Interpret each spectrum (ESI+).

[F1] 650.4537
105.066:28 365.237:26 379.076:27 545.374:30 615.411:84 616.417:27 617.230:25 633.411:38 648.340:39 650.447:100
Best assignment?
Neutral losses: H2O + NH3 to 615.411. It comes off at 1053 s.

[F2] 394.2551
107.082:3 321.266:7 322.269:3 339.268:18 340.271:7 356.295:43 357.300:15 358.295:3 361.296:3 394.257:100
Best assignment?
Ion formula C20H37NNaO5+; adduct and structure open. Another ion of the same compound would help confirm this. It comes off at 1057 s.

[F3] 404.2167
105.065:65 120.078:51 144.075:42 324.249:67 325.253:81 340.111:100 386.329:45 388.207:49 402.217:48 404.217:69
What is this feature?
Neutral losses: HPO3 to 324.249. It comes off at 1055 s.

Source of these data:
Source: Bacillus
Acquired on: micrOTOF-Q II
Run details: setting: marine, Antarctica; insecticidal activity class: C; medium: A1 liquid medium; material: bacterial culture extract; method: C18 reverse phase, ESI positive, micrOTOF-Q II; extract: ethyl acetate
Dataset: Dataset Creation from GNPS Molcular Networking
Tags: Marine, Bacteria
